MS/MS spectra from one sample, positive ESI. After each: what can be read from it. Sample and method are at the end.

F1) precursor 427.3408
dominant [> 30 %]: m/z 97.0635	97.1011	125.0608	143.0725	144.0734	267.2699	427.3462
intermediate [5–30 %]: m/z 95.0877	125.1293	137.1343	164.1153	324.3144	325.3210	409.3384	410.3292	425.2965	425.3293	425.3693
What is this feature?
Small ions: 125.0608 C7H9O2+, 97.1011 C7H13+. Retention time: 495 s.

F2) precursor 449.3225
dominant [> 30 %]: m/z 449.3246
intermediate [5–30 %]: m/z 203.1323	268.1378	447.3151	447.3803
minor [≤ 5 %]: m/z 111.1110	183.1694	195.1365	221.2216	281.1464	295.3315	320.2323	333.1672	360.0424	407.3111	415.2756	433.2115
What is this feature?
Ion formula probably C25H46NaO5+. Another ion of the same compound would help confirm this. Retention time: 495 s.

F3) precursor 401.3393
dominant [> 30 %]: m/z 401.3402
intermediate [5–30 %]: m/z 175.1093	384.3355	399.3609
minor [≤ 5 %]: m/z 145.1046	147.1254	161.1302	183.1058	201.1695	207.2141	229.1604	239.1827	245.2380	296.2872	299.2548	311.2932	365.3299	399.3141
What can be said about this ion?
The ion is C27H45O2+. A better scan would help confirm this. Retention time: 489 s.

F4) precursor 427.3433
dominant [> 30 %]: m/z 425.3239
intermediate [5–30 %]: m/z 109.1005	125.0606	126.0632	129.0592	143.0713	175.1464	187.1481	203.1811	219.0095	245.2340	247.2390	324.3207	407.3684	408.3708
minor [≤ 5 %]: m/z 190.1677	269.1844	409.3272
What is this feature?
Ion formula probably C25H47O5+. A better scan would help confirm this. Retention time: 498 s.

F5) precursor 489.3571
dominant [> 30 %]: m/z 233.1167 [C14H17O3+]	489.3561 [C28H50NaO5+ precursor]
intermediate [5–30 %]: m/z 234.1167	235.1235	487.3553
minor [≤ 5 %]: m/z 105.0710 [C8H9+]	113.0603 [C6H9O2+]	153.1290	177.1133	185.1208	189.0937	190.0875	195.1378	251.1398	265.0245	323.0906	335.2516
Which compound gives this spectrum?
Ion C28H50NaO5+, likely [M+Na]+ of C28H50O5; structure open. Estimated probability 0.81. Retention time: 503 s.

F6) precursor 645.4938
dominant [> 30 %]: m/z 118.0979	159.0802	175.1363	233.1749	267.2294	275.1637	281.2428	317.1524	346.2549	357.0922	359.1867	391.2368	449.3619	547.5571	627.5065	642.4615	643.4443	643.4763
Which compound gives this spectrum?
Ion formula probably C34H70NaO9+. Another ion of the same compound would help confirm this. Retention time: 514 s.

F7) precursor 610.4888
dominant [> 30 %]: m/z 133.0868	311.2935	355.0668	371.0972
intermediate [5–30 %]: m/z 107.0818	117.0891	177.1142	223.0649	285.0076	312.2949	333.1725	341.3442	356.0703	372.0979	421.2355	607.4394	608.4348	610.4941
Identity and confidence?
The ion is C32H68NO9+. Another ion of the same compound would help confirm this. Retention time: 493 s.

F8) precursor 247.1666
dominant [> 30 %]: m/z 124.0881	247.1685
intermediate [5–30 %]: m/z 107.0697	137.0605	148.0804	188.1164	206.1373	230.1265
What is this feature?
Possibly a dimer of the ion at 124.0881. Small ions: 107.0697 C4H11O3+. Candidate ion formulas, none certain: C11H23N2O4+ 0.10. Retention time: 478 s.

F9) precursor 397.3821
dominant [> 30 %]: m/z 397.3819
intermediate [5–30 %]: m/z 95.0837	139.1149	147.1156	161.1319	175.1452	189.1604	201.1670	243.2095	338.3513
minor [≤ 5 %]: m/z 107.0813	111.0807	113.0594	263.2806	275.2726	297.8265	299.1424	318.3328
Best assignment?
Ion formula probably C29H49+. Retention time: 500 s.

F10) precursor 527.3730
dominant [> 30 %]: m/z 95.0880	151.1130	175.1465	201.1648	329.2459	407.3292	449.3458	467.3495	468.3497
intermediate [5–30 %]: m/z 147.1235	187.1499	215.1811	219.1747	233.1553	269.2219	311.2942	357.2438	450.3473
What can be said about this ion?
The ion is C33H51O5+. Retention time: 478 s.

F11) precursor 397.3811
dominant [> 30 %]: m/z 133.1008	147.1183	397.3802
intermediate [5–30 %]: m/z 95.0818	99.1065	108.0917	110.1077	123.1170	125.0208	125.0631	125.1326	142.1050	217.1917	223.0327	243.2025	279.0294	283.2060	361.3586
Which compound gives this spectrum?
Ion formula probably C29H49+. A better scan would help confirm this. Retention time: 502 s.

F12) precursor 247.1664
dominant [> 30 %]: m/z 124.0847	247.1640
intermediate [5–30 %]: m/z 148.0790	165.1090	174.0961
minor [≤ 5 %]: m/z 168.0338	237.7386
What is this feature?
The ion is C12H19N6+. A better scan would help confirm this. Much of the strong signal is not assigned to this ion. Retention time: 512 s.

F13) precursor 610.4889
dominant [> 30 %]: m/z 311.2925 [C20H39O2+]	610.4863 [C32H68NO9+ precursor]
intermediate [5–30 %]: m/z 312.2956	593.4543	594.4698
Best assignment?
[M+NH4]+ of C32H64O9; a weak lead is CCCCCCCCCCCCCCCCCC(=O)OCCOCCOCCOCCOCCOCCOCCO or something close to it. Estimated probability 0.58. Retention time: 491 s.
Ranked candidates for C32H64O9 [M+NH4]+: CCCCCCCCCCCCCCCCCC(=O)OCCOCCOCCOCCOCCOCCOCCO: 0.58; something else: 0.42

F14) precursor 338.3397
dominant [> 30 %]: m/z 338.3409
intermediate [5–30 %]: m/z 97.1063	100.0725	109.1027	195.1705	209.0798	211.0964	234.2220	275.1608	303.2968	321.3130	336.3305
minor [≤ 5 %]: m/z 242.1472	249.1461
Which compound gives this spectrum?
The ion is C22H44NO+. A better scan would help confirm this. Retention time: 513 s.

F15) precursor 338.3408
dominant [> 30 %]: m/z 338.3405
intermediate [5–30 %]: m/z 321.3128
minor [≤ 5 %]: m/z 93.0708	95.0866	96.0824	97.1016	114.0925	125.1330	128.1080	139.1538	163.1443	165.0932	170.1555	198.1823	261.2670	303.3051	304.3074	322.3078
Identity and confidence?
Tentatively the lipid FA 22:1 amide (C22H43NO, [M+H]+). Retention time: 503 s.

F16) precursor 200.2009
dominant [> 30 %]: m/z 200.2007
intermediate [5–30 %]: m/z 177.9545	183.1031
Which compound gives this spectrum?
Ion formula probably C12H26NO+. Retention time: 502 s.

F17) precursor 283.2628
dominant [> 30 %]: m/z 219.2111 [C16H27+ loss of C2H8O2]	237.2213 [C16H29O+ loss of C2H6O]	283.2644 [C18H35O2+ precursor]
intermediate [5–30 %]: m/z 99.1198	111.0822	125.1277	145.1248	150.1389	153.1290	163.1479	240.2304	264.2743	265.2414
minor [≤ 5 %]: m/z 230.1339
Annotation?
Tentatively the lipid FA 16:1 ethyl ester (C18H34O2, [M+H]+). Estimated probability 0.53. Retention time: 502 s.

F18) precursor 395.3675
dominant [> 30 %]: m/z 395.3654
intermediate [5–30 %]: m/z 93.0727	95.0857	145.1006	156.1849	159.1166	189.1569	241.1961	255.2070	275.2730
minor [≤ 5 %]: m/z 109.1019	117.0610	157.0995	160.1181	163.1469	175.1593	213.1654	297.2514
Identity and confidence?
Ion formula probably C29H47+. A better scan would help confirm this. Retention time: 509 s.

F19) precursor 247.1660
dominant [> 30 %]: m/z 124.0873 [C6H10N3+ loss of C6H9N3]	247.1642 [C12H19N6+ precursor]
minor [≤ 5 %]: m/z 129.1009	231.2441
What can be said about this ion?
Ion formula probably C12H19N6+. Estimated probability 0.52. Retention time: 481 s.

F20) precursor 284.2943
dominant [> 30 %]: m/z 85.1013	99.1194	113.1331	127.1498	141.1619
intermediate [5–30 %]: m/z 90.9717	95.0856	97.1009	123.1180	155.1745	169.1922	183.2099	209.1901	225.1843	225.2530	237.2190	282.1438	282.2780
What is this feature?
The ion is C18H38NO+. A better scan would help confirm this. Retention time: 482 s.

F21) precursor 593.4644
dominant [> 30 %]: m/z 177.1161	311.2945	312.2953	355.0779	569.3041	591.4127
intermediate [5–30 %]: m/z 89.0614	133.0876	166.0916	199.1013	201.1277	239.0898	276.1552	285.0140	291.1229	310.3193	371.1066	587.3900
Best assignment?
The ion is C32H65O9+. A better scan would help confirm this. Much of the strong signal is not assigned to this ion. Retention time: 494 s.

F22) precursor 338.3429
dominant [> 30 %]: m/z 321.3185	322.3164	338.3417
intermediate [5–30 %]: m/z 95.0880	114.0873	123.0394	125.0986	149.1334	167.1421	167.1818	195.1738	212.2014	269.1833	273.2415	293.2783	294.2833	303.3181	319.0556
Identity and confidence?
The ion is C22H44NO+. A better scan would help confirm this. Retention time: 508 s.

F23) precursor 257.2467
dominant [> 30 %]: m/z 229.2170 [C14H29O2+ loss of C2H4]	247.2256	257.2458 [C16H33O2+ precursor]
intermediate [5–30 %]: m/z 113.0559	159.1384 [C9H19O2+ loss of C7H14]	177.1263	230.2177	255.1526
minor [≤ 5 %]: m/z 228.0255
What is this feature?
[M+H]+ of C16H32O2; a weak lead is Ethyl myristate, CCCCCCCCCCCCCC(=O)OCC or something close to it. Estimated probability 0.67. Retention time: 496 s.
Ranked candidates for C16H32O2 [M+H]+: Ethyl myristate, CCCCCCCCCCCCCC(=O)OCC: 0.67; something else: 0.33

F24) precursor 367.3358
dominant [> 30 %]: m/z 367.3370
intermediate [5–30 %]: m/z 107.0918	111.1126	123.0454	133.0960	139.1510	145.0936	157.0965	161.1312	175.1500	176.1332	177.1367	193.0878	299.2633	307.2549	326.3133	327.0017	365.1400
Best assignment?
Ion formula probably C27H43+. A better scan would help confirm this. Much of the strong signal is not assigned to this ion. Retention time: 479 s.

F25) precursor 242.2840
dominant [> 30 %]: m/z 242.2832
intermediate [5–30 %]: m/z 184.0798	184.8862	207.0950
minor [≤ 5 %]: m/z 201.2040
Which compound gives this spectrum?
The ion is C16H36N+. Retention time: 508 s.

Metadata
Species: Homo sapiens
Mass spectrometer: maXis
Preparation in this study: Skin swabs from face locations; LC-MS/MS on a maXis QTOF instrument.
Sample metadata: time: day 1, 24 hours after first use; treatment: Colgate facial cleanser; material: facial skin swab
Data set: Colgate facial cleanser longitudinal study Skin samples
